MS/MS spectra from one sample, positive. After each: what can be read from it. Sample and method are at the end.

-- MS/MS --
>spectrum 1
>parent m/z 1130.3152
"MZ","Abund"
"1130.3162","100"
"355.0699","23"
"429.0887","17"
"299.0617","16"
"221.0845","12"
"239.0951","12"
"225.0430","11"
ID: Reads as siloxane background ion.

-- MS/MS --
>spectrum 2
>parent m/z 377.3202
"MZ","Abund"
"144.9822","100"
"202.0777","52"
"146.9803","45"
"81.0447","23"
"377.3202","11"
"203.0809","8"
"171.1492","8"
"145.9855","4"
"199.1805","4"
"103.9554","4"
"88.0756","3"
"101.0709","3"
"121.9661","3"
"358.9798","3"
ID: Low-mass fragments fit 171.1492 C9H19N2O+, 81.0447 C4H5N2+. No formula scored well. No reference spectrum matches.

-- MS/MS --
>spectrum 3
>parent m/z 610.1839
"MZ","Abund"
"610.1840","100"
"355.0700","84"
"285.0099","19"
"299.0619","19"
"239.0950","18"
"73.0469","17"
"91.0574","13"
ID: Reads as siloxane background ion.

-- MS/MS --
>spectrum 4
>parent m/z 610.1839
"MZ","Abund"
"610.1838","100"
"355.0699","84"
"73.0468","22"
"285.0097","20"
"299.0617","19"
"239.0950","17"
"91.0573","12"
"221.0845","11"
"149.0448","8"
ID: Reads as siloxane background ion.

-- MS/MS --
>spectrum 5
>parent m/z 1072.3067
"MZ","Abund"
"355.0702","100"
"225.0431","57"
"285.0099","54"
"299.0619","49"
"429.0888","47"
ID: Reads as siloxane background ion.

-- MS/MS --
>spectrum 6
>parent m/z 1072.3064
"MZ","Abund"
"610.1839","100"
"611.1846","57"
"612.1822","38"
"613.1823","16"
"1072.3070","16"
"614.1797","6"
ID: Reads as siloxane background ion. A better scan would help confirm this.

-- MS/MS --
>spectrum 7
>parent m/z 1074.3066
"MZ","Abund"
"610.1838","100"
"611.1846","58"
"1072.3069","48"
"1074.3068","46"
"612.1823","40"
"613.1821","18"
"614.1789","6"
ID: Reads as siloxane background ion. A better scan would help confirm this.

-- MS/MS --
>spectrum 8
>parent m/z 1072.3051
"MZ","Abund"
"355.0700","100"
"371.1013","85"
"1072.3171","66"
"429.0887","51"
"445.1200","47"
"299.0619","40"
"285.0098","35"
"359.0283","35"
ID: Reads as siloxane background ion.
